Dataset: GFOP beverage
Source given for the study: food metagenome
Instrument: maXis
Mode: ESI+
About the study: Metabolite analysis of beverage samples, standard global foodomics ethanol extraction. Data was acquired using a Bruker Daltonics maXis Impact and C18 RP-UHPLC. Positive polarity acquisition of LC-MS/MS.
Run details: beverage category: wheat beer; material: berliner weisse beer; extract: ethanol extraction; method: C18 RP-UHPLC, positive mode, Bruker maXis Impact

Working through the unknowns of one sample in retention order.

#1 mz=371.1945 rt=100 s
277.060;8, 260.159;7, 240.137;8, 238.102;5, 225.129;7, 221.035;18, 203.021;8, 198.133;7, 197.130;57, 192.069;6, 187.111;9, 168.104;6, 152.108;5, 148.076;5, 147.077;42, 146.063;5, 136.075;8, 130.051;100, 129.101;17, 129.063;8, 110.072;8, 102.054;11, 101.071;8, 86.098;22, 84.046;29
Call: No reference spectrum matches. No confident formula. Small ions: 102.054 C4H8NO2+, 101.071 C4H9N2O+, 86.098 C5H12N+, 84.046 C4H6NO+.

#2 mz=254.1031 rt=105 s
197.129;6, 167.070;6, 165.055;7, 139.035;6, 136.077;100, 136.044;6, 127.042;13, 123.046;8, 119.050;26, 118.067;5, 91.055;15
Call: Tentatively N-Lactoyl-tyrosine (N-Lac-Tyr), CC(O)C(=O)NC(Cc1ccc(O)cc1)C(=O)O (C12H15NO5, [M+H]+). Estimated probability 0.65.
Peaks: 167.070 C9H11O3+ loss of C3H5NO2; 165.055 C9H9O3+ loss of C3H7NO2; 136.077 C8H10NO+; 123.046 C7H7O2+; 119.050 C8H7O+; 118.067 C8H8N+; 91.055 C7H7+
Chance of each structure for C12H15NO5 [M+H]+: N-Lactoyl-tyrosine (N-Lac-Tyr), CC(O)C(=O)NC(Cc1ccc(O)cc1)C(=O)O 0.65; none of these 0.35

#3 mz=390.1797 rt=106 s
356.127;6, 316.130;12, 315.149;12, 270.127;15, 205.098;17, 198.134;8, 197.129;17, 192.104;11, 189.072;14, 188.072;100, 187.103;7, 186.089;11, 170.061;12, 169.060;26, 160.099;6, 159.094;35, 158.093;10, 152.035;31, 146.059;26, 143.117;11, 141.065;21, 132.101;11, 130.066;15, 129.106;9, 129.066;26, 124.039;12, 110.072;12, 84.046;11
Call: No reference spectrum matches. No confident formula. Neutral losses: C2H5NO2 to 315.149.

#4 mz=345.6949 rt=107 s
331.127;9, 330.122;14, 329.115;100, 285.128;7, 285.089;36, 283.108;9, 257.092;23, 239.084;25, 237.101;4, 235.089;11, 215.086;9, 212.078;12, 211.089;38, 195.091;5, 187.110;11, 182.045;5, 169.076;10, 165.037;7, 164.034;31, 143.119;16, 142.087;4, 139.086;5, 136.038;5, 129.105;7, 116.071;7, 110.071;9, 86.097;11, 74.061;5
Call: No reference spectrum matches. No confident formula. Small ions: 143.119 C7H15N2O+, 116.071 C5H10NO2+, 86.097 C5H12N+.

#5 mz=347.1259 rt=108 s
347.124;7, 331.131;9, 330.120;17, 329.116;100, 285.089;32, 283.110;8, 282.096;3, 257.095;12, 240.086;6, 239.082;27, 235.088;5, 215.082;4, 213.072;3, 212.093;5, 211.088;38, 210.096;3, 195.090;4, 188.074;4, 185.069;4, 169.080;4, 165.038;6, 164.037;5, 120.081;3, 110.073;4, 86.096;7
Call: C17H19N2O6+; most likely C17H18N2O6 as [M+H]+. No structure assigned. Estimated probability 0.86.
Peaks: 347.124 C17H19N2O6+ precursor; 329.116 C17H17N2O5+ loss of H2O; 285.089 C15H13N2O4+ loss of C2H6O2; 283.110 C16H15N2O3+ loss of CH2O2 + H2O; 239.082 C14H11N2O2+; 235.088 C15H11N2O+; 211.088 C13H11N2O+; 185.069 C11H9N2O+; 165.038 C5H9O6+; 86.096 C5H12N+

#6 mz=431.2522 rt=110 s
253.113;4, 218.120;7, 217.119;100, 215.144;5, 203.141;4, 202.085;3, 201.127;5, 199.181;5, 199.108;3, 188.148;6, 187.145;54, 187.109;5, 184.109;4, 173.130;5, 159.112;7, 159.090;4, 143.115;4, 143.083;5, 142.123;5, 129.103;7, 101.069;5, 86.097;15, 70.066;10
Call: C19H35N4O7+; most likely C19H34N4O7 as [M+H]+. No structure assigned. Estimated probability 0.90.
Peaks: 217.119 C9H17N2O4+; 215.144 C15H19O+; 201.127 C14H17O+; 199.181 C11H23N2O+; 187.145 C9H19N2O2+; 187.109 C8H15N2O3+; 173.130 C8H17N2O2+; 159.112 C7H15N2O2+; 143.083 C6H11N2O2+; 142.123 C8H16NO+; 129.103 C6H13N2O+; 101.069 C4H9N2O+; 86.097 C5H12N+; 70.066 C4H8N+
Chance of each structure for C19H34N4O7 [M+H]+: CCC(C)C(N)C(=O)NC(C(=O)N1CCCC1C(=O)NC(C(=O)O)C(C)O)C(C)O (in silico) 0.20; none of these 0.80

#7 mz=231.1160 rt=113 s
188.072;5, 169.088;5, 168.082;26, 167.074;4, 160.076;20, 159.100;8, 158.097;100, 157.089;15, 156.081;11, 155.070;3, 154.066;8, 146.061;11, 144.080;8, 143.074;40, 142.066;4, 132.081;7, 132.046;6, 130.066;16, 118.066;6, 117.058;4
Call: Likely Tetrahydroharman-3-carboxylic acid, CC1NC(C(=O)O)Cc2c1[nH]c1ccccc21 or a close isomer (C13H14N2O2, [M+H]+). Estimated probability 0.85.
Peaks: 188.072 C11H10NO2+ loss of C2H5N; 168.082 C12H10N+ loss of CH5NO2; 160.076 C10H10NO+ loss of C3H5NO; 158.097 C11H12N+ loss of C2H3NO2; 156.081 C11H10N+ loss of C2H5NO2; 154.066 C11H8N+ loss of C2H7NO2; 146.061 C9H8NO+ loss of C4H7NO; 142.066 C10H8N+ loss of C3H7NO2; 132.081 C9H10N+ loss of C4H5NO2; 132.046 C8H6NO+ loss of C5H9NO; 130.066 C9H8N+; 118.066 C8H8N+
Chance of each structure for C13H14N2O2 [M+H]+: Tetrahydroharman-3-carboxylic acid, CC1NC(C(=O)O)Cc2c1[nH]c1ccccc21 0.43; none of these 0.57

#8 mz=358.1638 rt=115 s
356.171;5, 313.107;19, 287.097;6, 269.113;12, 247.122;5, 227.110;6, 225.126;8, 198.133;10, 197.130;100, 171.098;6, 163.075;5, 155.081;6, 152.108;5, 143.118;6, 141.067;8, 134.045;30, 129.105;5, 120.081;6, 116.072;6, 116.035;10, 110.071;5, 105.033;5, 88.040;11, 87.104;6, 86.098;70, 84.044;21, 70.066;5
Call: C15H24N3O7+; most likely C15H23N3O7 as [M+H]+. No structure assigned. Estimated probability 0.73.
Peaks: 269.113 C12H17N2O5+ loss of C3H7NO2; 197.130 C10H17N2O2+; 163.075 C10H11O2+; 155.081 C7H11N2O2+; 152.108 C9H14NO+; 143.118 C7H15N2O+; 141.067 C6H9N2O2+; 134.045 C4H8NO4+; 120.081 C8H10N+; 116.035 C4H6NO3+; 110.071 C5H8N3+; 105.033 C7H5O+; 88.040 C3H6NO2+; 86.098 C5H12N+; 84.044 C4H6NO+; 70.066 C4H8N+

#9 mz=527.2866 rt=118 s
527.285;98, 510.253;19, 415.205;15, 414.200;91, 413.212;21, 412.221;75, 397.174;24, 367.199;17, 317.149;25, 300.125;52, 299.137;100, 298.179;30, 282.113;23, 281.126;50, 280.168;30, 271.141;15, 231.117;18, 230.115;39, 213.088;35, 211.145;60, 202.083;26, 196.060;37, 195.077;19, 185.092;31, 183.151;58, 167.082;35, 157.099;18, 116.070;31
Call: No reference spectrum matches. No confident formula. Small ions: 116.070 C5H10NO2+.

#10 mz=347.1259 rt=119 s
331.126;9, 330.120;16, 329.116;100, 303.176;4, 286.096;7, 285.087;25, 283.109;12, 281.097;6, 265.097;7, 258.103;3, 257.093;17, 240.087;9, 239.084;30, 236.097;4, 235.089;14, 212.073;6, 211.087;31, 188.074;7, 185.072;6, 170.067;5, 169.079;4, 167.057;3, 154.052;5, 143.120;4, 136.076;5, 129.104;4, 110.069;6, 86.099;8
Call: C17H19N2O6+; most likely C17H18N2O6 as [M+H]+. No structure assigned. Estimated probability 0.85.
Peaks: 329.116 C17H17N2O5+ loss of H2O; 285.087 C15H13N2O4+ loss of C2H6O2; 283.109 C16H15N2O3+ loss of CH2O2 + H2O; 265.097 C16H13N2O2+ loss of CH6O4; 257.093 C14H13N2O3+ loss of C3H6O3; 239.084 C14H11N2O2+; 235.089 C15H11N2O+; 211.087 C13H11N2O+; 185.072 C11H9N2O+; 170.067 C4H12NO6+; 136.076 C8H10NO+

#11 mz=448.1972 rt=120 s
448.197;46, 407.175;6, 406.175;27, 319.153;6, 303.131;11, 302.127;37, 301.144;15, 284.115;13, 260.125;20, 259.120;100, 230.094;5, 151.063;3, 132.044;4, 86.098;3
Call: Tentatively NC1=NC2NCC(CNc3ccc(C(=O)NC(CCC(=O)O)C(=O)O)cc3)NC2C(=O)N1 (C19H25N7O6, [M+H]+). Estimated probability 0.57.
Peaks: 448.197 C19H26N7O6+ precursor; 406.175 C18H24N5O6+ loss of CH2N2; 302.127 C14H16N5O3+
Chance of each structure for C19H25N7O6 [M+H]+: NC1=NC2NCC(CNc3ccc(C(=O)NC(CCC(=O)O)C(=O)O)cc3)NC2C(=O)N1 0.57; none of these 0.43

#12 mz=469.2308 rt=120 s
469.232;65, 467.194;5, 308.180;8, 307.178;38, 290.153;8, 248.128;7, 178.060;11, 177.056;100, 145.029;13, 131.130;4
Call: C21H33N4O8+; most likely C21H32N4O8 as [M+H]+. No structure assigned. Estimated probability 0.76.
Peaks: 469.232 C21H33N4O8+ precursor; 307.178 C15H23N4O3+; 248.128 C14H18NO3+; 177.056 C10H9O3+; 145.029 C9H5O2+

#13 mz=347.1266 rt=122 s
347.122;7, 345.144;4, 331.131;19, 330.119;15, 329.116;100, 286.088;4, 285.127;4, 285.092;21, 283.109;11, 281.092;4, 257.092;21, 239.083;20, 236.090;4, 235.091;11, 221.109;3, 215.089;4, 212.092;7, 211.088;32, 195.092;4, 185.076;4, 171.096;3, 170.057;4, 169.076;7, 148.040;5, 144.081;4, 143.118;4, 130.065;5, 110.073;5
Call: C17H19N2O6+; most likely C17H18N2O6 as [M+H]+. No structure assigned. Estimated probability 0.85.
Peaks: 347.122 C17H19N2O6+ precursor; 329.116 C17H17N2O5+ loss of H2O; 283.109 C16H15N2O3+ loss of CH2O2 + H2O; 257.092 C14H13N2O3+ loss of C3H6O3; 239.083 C14H11N2O2+; 236.090 C12H14NO4+; 211.088 C13H11N2O+; 195.092 C13H11N2+; 169.076 C11H9N2+; 148.040 C8H6NO2+; 144.081 C10H10N+; 130.065 C9H8N+

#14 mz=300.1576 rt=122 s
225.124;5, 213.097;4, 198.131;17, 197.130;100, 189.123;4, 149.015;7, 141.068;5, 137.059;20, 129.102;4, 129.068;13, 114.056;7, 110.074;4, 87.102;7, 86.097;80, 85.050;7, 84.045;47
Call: Best ion formula, uncertain: C13H22N3O5+. Estimated probability 0.66.
Peaks: 225.124 C11H17N2O3+ loss of C2H5NO2; 197.130 C10H17N2O2+; 189.123 C8H17N2O3+; 137.059 C8H9O2+; 129.102 C6H13N2O+; 114.056 C5H8NO2+; 86.097 C5H12N+; 84.045 C4H6NO+

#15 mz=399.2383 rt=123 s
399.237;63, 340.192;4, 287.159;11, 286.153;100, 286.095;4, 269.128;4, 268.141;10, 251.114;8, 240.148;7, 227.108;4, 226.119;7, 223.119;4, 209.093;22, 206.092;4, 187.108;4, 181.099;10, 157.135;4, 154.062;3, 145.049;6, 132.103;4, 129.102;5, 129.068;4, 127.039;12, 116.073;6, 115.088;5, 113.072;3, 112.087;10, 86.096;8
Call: C17H31N6O5+; most likely C17H30N6O5 as [M+H]+. No structure assigned. Estimated probability 0.75.
Peaks: 399.237 C17H31N6O5+ precursor; 268.141 C11H18N5O3+; 251.114 C11H15N4O3+; 240.148 C15H18N3+; 226.119 C10H16N3O3+; 223.119 C10H15N4O2+; 209.093 C10H13N2O3+; 206.092 C10H12N3O2+; 187.108 C8H15N2O3+; 181.099 C9H13N2O2+; 145.049 C6H9O4+; 129.102 C6H13N2O+; 127.039 C6H7O3+; 112.087 C5H10N3+; 86.096 C5H12N+

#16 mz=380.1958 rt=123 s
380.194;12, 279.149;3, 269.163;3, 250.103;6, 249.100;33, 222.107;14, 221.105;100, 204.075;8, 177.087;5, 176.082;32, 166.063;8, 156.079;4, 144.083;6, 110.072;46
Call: Best ion formula, uncertain: C17H26N5O5+. Estimated probability 0.80.
Peaks: 380.194 C17H26N5O5+ precursor; 204.075 C10H10N3O2+; 176.082 C9H10N3O+; 110.072 C5H8N3+

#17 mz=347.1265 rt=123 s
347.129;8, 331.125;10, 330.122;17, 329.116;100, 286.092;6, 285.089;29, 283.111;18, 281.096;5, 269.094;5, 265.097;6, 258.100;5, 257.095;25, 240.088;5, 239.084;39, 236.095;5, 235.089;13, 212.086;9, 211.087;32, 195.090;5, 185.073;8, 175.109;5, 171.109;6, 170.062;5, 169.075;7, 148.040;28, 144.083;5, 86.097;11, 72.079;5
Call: C17H19N2O6+; most likely C17H18N2O6 as [M+H]+. No structure assigned. Estimated probability 0.84.
Peaks: 329.116 C17H17N2O5+ loss of H2O; 285.089 C15H13N2O4+ loss of C2H6O2; 269.094 C15H13N2O3+ loss of C2H6O3; 265.097 C16H13N2O2+ loss of CH6O4; 211.087 C13H11N2O+; 195.090 C13H11N2+; 169.075 C11H9N2+; 148.040 C8H6NO2+; 86.097 C5H12N+; 72.079 C4H10N+

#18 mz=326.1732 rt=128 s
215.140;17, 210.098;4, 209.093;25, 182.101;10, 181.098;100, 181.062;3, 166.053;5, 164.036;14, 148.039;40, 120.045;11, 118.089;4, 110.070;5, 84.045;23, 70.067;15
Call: Ion formula C15H24N3O5+; adduct and structure open. A better scan would help confirm this. Estimated probability 0.97.
Peaks: 215.140 C10H19N2O3+; 209.093 C10H13N2O3+; 181.098 C9H13N2O2+; 148.039 C8H6NO2+; 120.045 C7H6NO+; 84.045 C4H6NO+; 70.067 C4H8N+
Chance of each structure: Glu-Pro-Val, CC(C)C(NC(=O)C1CCCN1C(=O)C(N)CCC(=O)O)C(=O)O as [M+H-H2O]+ 0.15; CC(C)C(NC(=O)C1CCCN1C(=O)C1CCC(=O)N1)C(=O)O as [M+H]+ (in silico) 0.04; none of these 0.81

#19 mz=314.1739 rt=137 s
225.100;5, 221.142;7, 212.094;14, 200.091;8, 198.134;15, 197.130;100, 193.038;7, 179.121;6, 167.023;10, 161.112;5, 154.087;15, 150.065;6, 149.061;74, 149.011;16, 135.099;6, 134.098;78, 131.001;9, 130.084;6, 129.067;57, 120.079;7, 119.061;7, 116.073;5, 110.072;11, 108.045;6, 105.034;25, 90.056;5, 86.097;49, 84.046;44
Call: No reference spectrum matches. No confident formula. Small ions: 90.056 C3H8NO2+, 86.097 C5H12N+, 84.046 C4H6NO+.
